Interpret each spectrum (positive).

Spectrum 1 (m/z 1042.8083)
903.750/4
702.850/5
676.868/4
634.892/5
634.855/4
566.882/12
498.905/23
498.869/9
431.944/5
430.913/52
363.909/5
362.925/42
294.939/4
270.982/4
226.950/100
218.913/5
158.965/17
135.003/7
Probably not a sample metabolite as such: salt cluster ion, C15H13O28F3Na15+. Estimated probability 0.95. RT 10.6 min.

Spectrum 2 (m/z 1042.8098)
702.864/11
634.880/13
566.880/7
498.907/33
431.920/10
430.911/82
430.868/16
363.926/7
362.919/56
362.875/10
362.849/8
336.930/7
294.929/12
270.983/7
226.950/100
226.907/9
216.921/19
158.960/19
Probably not a sample metabolite as such: salt cluster ion, C15H11O26F6Na14+. Estimated probability 0.94. RT 10.5 min.

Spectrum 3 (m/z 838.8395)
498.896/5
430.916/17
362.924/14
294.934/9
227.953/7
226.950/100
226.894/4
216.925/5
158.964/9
Probably not a sample metabolite as such: salt cluster ion, C12H8O20F6Na11+. Estimated probability 0.89. RT 10.4 min.

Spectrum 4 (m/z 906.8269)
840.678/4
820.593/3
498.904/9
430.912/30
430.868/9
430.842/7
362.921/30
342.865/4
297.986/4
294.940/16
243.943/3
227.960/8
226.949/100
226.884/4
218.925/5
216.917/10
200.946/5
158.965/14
Probably not a sample metabolite as such: salt cluster ion, C13H13O26Na14+. A better scan would help confirm this. Estimated probability 0.87. RT 9.9 min.

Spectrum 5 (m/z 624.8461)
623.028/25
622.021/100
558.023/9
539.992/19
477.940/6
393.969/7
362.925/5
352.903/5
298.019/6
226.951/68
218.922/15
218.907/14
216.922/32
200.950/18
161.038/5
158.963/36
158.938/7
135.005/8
Likely inorganic or metal-containing ion. Estimated probability 0.80. RT 10.6 min.

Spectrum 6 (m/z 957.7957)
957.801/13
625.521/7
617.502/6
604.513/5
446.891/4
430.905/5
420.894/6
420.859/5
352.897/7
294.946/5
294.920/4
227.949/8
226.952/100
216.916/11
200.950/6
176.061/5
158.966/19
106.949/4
Best ion formula, uncertain: C55H110N2O8P+. Some main peaks are unassigned, so the spectrum may be mixed. RT 10.4 min.

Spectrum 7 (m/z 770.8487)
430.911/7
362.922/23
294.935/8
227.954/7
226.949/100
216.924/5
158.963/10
Probably not a sample metabolite as such: salt cluster ion, C11H7O18F6Na10+. A better scan would help confirm this. Estimated probability 0.88. RT 10.2 min.

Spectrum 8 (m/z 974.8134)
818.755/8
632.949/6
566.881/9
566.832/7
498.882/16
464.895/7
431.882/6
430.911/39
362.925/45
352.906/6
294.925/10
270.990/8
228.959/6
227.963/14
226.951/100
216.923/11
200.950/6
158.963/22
Best ion formula, uncertain: C63H108NO6+. A better scan would help confirm this. Some main peaks are unassigned, so the spectrum may be mixed. RT 9.9 min.

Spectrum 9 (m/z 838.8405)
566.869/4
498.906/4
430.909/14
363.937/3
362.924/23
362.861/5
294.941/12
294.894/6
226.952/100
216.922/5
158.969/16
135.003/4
Probably not a sample metabolite as such: salt cluster ion, C12H8O20F6Na11+. Estimated probability 0.89. RT 9.9 min.

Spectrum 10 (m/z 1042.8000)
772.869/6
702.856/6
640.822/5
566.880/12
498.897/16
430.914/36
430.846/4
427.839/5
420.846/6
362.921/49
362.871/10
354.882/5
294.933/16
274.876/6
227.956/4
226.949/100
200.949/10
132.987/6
Probably not a sample metabolite as such: salt cluster ion, C15H13O28F3Na15+. A better scan would help confirm this. Estimated probability 0.69. RT 10.2 min.

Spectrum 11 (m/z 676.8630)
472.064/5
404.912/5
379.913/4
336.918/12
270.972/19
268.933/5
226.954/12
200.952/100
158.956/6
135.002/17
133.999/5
Likely inorganic or metal-containing ion. Estimated probability 0.80. RT 10.7 min.

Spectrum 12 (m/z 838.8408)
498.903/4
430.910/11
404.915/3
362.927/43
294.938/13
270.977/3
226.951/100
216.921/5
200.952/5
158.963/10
Probably not a sample metabolite as such: salt cluster ion, C12H8O20F6Na11+. Estimated probability 0.89. RT 9.9 min.

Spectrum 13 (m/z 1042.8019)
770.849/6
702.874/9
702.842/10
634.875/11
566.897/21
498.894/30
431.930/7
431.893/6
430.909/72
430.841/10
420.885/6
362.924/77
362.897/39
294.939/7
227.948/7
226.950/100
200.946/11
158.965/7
Best ion formula, uncertain: C64H109NNaO8+. This ion alone may not settle the call. Some main peaks are unassigned, so the spectrum may be mixed. RT 10.7 min.

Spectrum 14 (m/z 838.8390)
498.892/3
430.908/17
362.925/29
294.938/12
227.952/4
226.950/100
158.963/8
Probably not a sample metabolite as such: salt cluster ion, C12H8O20F6Na11+. Estimated probability 0.89. RT 10.9 min.

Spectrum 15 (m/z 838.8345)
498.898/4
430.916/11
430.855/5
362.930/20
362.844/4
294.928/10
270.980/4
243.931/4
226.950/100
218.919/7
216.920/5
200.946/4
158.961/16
Probably not a sample metabolite as such: salt cluster ion, C12H8O20F6Na11+. Estimated probability 0.89. RT 9.8 min.

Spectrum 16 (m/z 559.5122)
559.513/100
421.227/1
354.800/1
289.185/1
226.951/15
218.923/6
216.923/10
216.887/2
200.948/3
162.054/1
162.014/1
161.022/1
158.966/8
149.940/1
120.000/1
Likely inorganic or metal-containing ion. Estimated probability 0.80. RT 9.8 min.

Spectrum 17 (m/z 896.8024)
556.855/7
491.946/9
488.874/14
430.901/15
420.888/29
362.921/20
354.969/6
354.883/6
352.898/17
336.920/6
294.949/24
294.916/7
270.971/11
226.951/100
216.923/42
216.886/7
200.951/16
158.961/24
Probably not a sample metabolite as such: salt cluster ion, C11H13N2O26Na10K2+. Estimated probability 0.59. RT 9.7 min.

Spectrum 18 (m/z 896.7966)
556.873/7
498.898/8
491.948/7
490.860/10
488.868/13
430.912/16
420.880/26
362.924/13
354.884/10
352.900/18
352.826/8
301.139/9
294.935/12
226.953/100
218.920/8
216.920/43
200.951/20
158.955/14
Probably not a sample metabolite as such: salt cluster ion, C11H13N2O26Na10K2+. Estimated probability 0.59. RT 10.5 min.

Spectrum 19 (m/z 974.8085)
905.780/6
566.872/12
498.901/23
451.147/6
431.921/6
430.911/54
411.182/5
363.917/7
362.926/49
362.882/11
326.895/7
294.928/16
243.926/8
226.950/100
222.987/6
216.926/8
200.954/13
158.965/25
Best ion formula, uncertain: C63H108NO6+. A better scan would help confirm this. Some main peaks are unassigned, so the spectrum may be mixed. RT 10.1 min.

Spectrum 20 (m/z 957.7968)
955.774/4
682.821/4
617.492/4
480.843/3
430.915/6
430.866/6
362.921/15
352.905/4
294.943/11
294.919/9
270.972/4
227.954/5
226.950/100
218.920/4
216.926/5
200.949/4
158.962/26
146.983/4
Best ion formula, uncertain: C55H110N2O8P+. RT 10.3 min.

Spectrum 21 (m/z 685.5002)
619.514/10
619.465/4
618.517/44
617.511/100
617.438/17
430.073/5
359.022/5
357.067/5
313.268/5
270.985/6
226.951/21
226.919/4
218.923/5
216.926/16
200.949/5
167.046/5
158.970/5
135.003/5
Likely siloxane background ion. A better scan would help confirm this. Estimated probability 0.93. RT 10.4 min.

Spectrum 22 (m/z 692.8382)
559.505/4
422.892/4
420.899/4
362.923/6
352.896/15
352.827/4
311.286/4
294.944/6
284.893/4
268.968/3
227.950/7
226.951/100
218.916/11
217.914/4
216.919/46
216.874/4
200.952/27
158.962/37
Likely inorganic or metal-containing ion. Estimated probability 0.80. RT 10.1 min.

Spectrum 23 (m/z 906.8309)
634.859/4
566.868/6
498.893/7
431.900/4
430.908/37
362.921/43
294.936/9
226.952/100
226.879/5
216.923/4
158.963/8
Probably not a sample metabolite as such: salt cluster ion, C13H9O22F6Na12+. A better scan would help confirm this. Estimated probability 0.75. RT 11.0 min.

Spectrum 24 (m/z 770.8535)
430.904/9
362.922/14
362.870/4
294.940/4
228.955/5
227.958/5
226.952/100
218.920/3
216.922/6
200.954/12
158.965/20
Probably not a sample metabolite as such: salt cluster ion, C11H7O18F6Na10+. A better scan would help confirm this. Estimated probability 0.79. RT 9.7 min.

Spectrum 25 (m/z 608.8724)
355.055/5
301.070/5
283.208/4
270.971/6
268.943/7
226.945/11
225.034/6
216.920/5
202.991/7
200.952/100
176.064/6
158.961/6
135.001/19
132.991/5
Likely inorganic or metal-containing ion. Estimated probability 0.80. RT 10.1 min.

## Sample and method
Source given for the study: animalia
MS platform: maXis
Preparation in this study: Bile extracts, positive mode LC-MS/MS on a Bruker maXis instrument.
Material: bile
Method: positive mode LC-MS/MS, maXis
Project: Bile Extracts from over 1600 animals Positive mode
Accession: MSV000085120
